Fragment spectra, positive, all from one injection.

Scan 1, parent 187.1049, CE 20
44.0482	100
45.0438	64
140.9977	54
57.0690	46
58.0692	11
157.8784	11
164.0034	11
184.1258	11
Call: Ion formula probably C8H15N2O3+. This scan alone may not settle the call. (p = 0.84). Retention 235 s.
Fragment ions: 57.0690 C4H9+ | 44.0482 C2H6N+

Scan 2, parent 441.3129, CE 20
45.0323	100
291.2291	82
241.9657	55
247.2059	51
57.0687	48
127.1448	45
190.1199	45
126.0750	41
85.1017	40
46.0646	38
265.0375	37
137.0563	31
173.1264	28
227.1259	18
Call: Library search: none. No confident formula. Small ions: 85.1017 C6H13+, 57.0687 C4H9+, 46.0646 C2H8N+, 45.0323 C2H5O+. The spectrum may be mixed. Retention 235 s.

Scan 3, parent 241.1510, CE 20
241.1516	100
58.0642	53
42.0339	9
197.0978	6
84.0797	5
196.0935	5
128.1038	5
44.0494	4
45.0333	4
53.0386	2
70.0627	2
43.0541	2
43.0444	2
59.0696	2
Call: Composition C12H21N2O3+; not identified further. (p = 0.99). Retention 235 s.
Fragment ions: 241.1516 C12H21N2O3+ precursor | 196.0935 C10H14NO3+ (loss of C2H7N) | 84.0797 C5H10N+ | 58.0642 C3H8N+ | 53.0386 C4H5+ | 45.0333 C2H5O+ | 44.0494 C2H6N+ | 42.0339 C2H4N+
Candidates, with the chance of each: N,N-dimethyl-prolyl-proline, C[N+]1(C)CCCC1C(=O)N1CCCC1C(=O)O as [M]+, p=30% | CN(C)CC1(C(=O)N2CCCC2C(=O)O)CC1 as [M+H]+ (in silico), p=3% | CN(C)CCC=CC(=O)N1CCCC1C(=O)O as [M+H]+ (in silico), p=3% | something else, p=64%

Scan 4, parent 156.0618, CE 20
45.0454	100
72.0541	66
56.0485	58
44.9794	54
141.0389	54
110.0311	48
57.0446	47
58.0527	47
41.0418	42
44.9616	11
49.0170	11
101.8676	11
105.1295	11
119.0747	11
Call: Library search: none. No confident formula. Small ions: 56.0485 C3H6N+. Retention 235 s.

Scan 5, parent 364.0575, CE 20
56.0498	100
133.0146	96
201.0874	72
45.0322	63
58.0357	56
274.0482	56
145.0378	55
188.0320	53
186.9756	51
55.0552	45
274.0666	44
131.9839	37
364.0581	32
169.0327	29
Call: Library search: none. No confident formula. Small ions: 56.0498 C3H6N+, 55.0552 C4H7+, 45.0322 C2H5O+. Retention 235 s.

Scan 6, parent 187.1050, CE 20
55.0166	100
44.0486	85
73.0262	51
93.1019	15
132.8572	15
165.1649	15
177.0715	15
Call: Ion formula probably C8H15N2O3+. This scan alone may not settle the call. (p = 0.83). Retention 235 s.
Fragment ions: 73.0262 C3H5O2+ | 55.0166 C3H3O+ | 44.0486 C2H6N+

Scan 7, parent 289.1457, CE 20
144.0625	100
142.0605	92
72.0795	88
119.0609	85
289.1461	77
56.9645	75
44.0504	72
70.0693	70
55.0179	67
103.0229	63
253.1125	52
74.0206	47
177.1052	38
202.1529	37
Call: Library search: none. No confident formula. Small ions: 72.0795 C4H10N+, 55.0179 C3H3O+, 44.0504 C2H6N+. Retention 235 s.

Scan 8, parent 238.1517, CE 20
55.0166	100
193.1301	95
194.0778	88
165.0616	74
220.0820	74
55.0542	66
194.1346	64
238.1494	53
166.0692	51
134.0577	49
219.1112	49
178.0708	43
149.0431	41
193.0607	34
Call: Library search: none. No confident formula. Neutral losses: CH3NO to 193.1301. Small ions: 55.0542 C4H7+, 55.0166 C3H3O+. Retention 236 s.

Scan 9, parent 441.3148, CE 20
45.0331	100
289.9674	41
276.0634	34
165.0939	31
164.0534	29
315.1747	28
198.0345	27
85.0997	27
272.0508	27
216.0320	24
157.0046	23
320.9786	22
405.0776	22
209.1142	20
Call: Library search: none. No confident formula. Small ions: 85.0997 C6H13+, 45.0331 C2H5O+. Retention 236 s.

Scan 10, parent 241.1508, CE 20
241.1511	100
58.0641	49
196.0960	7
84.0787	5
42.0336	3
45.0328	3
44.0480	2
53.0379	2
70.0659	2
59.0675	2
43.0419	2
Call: Ion formula probably C12H21N2O3+. (p = 0.88). Retention 236 s.
Fragment ions: 241.1511 C12H21N2O3+ precursor | 196.0960 C10H14NO3+ (loss of C2H7N) | 84.0787 C5H10N+ | 70.0659 C4H8N+ | 58.0641 C3H8N+ | 53.0379 C4H5+ | 45.0328 C2H5O+ | 44.0480 C2H6N+ | 42.0336 C2H4N+

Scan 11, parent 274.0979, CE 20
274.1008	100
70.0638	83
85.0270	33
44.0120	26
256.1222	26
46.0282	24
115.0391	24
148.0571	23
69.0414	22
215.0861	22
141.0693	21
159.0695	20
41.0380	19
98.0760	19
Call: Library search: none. No confident formula. Small ions: 70.0638 C4H8N+, 41.0380 C3H5+. Commonly read as 70.0638 (proline immonium), though other structures fit. Retention 236 s.

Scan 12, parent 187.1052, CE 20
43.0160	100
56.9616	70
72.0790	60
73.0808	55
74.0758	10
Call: Ion formula probably C8H15N2O3+. This scan alone may not settle the call. (p = 0.85). Retention 236 s.
Fragment ions: 72.0790 C4H10N+ | 43.0160 C2H3O+

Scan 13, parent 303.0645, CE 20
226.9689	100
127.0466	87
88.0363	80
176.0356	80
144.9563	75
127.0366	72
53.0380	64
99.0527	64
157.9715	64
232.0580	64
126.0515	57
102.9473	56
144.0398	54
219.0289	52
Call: Composition C11H15N2O6S+; not identified further. This ion alone may not settle the call. Retention 236 s.

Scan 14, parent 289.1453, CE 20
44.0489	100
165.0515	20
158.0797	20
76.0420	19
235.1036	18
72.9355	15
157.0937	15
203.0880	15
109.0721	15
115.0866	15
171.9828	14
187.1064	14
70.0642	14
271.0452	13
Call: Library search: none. No confident formula. Small ions: 115.0866 C5H11N2O+, 70.0642 C4H8N+, 44.0489 C2H6N+. Retention 236 s.

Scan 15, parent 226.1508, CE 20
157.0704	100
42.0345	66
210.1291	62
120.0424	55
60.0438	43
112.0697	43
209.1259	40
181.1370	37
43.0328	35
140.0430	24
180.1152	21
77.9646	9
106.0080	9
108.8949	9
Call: Ion formula probably C11H20N3O2+. This scan alone may not settle the call. Much of the strong signal is not assigned to this ion. Retention 236 s.

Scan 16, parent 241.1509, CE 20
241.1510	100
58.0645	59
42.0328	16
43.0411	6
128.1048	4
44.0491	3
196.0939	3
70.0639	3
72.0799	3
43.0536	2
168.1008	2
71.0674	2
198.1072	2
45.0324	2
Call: Ion formula probably C12H21N2O3+. (p = 0.88). Retention 236 s.
Fragment ions: 241.1510 C12H21N2O3+ precursor | 196.0939 C10H14NO3+ (loss of C2H7N) | 128.1048 C7H14NO+ | 72.0799 C4H10N+ | 70.0639 C4H8N+ | 58.0645 C3H8N+ | 44.0491 C2H6N+ | 42.0328 C2H4N+

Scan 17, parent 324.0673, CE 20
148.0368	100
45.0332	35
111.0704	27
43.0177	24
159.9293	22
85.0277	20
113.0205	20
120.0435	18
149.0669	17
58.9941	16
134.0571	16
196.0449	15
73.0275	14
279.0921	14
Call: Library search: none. No confident formula. Neutral losses: C6H8O6 to 148.0368. Small ions: 73.0275 C3H5O2+, 45.0332 C2H5O+, 43.0177 C2H3O+. Retention 237 s.

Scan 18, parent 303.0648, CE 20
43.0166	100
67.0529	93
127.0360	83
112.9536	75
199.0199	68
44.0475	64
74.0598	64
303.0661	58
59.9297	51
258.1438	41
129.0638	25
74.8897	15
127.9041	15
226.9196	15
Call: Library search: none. No confident formula. Neutral losses: C6H8O6 to 127.0360. Small ions: 74.0598 C3H8NO+, 44.0475 C2H6N+, 43.0166 C2H3O+. Retention 237 s.

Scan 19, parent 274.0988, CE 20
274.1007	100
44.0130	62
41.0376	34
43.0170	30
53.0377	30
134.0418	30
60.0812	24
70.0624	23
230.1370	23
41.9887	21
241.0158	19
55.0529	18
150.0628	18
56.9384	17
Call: Ion formula probably C10H16N3O6+. This scan alone may not settle the call. (p = 0.63). Retention 237 s.
Fragment ions: 274.1007 C10H16N3O6+ precursor | 60.0812 C3H10N+ | 55.0529 C4H7+ | 53.0377 C4H5+ | 44.0130 CH2NO+ | 43.0170 C2H3O+ | 41.0376 C3H5+

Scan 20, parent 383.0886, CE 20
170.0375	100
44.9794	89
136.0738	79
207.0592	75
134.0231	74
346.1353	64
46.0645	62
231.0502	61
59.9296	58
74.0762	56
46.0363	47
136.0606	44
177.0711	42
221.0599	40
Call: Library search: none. Tentative formulas, best first: C16H19N2O7S+, score 0.09. Neutral losses: C6H8O6 to 207.0592. Small ions: 46.0645 C2H8N+. Retention 237 s.

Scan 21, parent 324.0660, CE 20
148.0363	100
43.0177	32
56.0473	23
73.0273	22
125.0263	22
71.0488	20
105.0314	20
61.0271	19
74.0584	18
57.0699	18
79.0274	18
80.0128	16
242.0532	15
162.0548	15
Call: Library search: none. Tentative formulas, best first: C12H15NNaO8+, score 0.13. Neutral losses: C6H8O6 to 148.0363. Small ions: 74.0584 C3H8NO+, 73.0273 C3H5O2+, 61.0271 C2H5O2+, 57.0699 C4H9+, 56.0473 C3H6N+, 43.0177 C2H3O+. Retention 237 s.

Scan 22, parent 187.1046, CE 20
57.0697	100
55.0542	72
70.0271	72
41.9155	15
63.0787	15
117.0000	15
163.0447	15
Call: C8H15N2O3+; most likely C8H14N2O3 as [M+H]+. No structure assigned. This scan alone may not settle the call. (p = 0.72). Retention 237 s.
Fragment ions: 70.0271 C3H4NO+ | 57.0697 C4H9+ | 55.0542 C4H7+

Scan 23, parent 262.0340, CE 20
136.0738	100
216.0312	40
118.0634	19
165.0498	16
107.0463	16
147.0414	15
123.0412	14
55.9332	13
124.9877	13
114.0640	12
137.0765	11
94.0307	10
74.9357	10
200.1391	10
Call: [M+H]+ of C9H11NO6S; best candidate, uncertain: tyrosine O-sulfate, NC(Cc1ccc(OS(=O)(=O)O)cc1)C(=O)O. This scan alone may not settle the call. (p = 0.67). Retention 237 s.
Fragment ions: 216.0312 C8H10NO4S+ (loss of CH2O2) | 136.0738 C8H10NO+ | 118.0634 C8H8N+ | 94.0307 C2H8NOS+
Candidates for C9H11NO6S [M+H]+, with the chance of each: tyrosine O-sulfate, NC(Cc1ccc(OS(=O)(=O)O)cc1)C(=O)O, p=67% | N-sulfotyrosine, O=C(O)C(Cc1ccc(O)cc1)NS(=O)(=O)O, p=3% | something else, p=30%

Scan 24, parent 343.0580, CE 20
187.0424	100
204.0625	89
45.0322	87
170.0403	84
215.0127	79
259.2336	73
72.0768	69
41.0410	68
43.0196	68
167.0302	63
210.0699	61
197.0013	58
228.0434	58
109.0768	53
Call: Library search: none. No confident formula. Neutral losses: C6H10O4 to 197.0013. Small ions: 109.0768 C6H9N2+, 45.0322 C2H5O+. Retention 238 s.

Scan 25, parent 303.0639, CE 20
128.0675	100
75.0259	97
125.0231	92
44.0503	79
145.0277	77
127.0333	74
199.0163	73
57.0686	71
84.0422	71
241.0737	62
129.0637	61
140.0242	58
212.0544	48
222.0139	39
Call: Composition C11H15N2O6S+; not identified further. This ion alone may not settle the call. (p = 0.90). Retention 238 s.
Fragment ions: 212.0544 C9H10NO5+ (loss of C2H5NOS) | 199.0163 C7H7N2O3S+ | 145.0277 C9H5O2+ | 129.0637 C5H9N2O2+ | 125.0231 C6H5O3+ | 84.0422 C4H6NO+ | 75.0259 C3H7S+ | 57.0686 C4H9+ | 44.0503 C2H6N+

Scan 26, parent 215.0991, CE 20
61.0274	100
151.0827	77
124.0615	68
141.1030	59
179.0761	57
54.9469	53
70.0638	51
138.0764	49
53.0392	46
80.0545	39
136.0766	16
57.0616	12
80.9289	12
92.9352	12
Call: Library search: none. Tentative formulas, best first: C9H15N2O4+, score 0.14. Neutral losses: CH2O2 + H2O to 151.0827. Small ions: 70.0638 C4H8N+, 61.0274 C2H5O2+. Commonly read as 70.0638 (proline immonium), though other structures fit. Retention 238 s.

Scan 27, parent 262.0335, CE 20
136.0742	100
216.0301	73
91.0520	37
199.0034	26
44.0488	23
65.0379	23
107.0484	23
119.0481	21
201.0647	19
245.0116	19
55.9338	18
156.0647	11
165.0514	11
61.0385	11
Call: [M+H]+ of C9H11NO6S; best candidate, uncertain: tyrosine O-sulfate, NC(Cc1ccc(OS(=O)(=O)O)cc1)C(=O)O. This scan alone may not settle the call. (p = 0.66). Retention 238 s.
Fragment ions: 245.0116 C9H9O6S+ (loss of NH3) | 216.0301 C8H10NO4S+ (loss of CH2O2) | 199.0034 C8H7O4S+ (loss of CH5NO2) | 156.0647 C7H10NO3+ | 136.0742 C8H10NO+ | 119.0481 C8H7O+ | 107.0484 C7H7O+ | 91.0520 C7H7+ | 65.0379 C5H5+ | 44.0488 C2H6N+
Candidates for C9H11NO6S [M+H]+, with the chance of each: tyrosine O-sulfate, NC(Cc1ccc(OS(=O)(=O)O)cc1)C(=O)O, p=66% | N-sulfotyrosine, O=C(O)C(Cc1ccc(O)cc1)NS(=O)(=O)O, p=3% | something else, p=31%

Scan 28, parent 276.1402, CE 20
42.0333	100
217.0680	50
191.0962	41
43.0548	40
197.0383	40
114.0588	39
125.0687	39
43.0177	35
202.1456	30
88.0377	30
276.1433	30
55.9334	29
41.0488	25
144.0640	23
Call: C12H22NO6+; most likely C12H21NO6 as [M+H]+. No structure assigned. This scan alone may not settle the call. (p = 0.70). Retention 238 s.
Fragment ions: 276.1433 C12H22NO6+ precursor | 217.0680 C9H13O6+ (loss of C3H9N) | 144.0640 C6H10NO3+ | 88.0377 C3H6NO2+ | 43.0548 C3H7+ | 43.0177 C2H3O+ | 42.0333 C2H4N+

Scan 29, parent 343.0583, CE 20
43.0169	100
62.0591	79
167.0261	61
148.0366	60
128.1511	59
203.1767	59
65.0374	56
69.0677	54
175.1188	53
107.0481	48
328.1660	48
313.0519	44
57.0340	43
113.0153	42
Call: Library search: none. No confident formula. Neutral losses: C6H8O6 to 167.0261. Small ions: 69.0677 C5H9+, 62.0591 C2H8NO+, 57.0340 C3H5O+, 43.0169 C2H3O+. Retention 238 s.

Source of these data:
Organism: Homo sapiens
MS platform: Bruker TIMS tof MS
Material: urine
Extract: untreated raw urine
Run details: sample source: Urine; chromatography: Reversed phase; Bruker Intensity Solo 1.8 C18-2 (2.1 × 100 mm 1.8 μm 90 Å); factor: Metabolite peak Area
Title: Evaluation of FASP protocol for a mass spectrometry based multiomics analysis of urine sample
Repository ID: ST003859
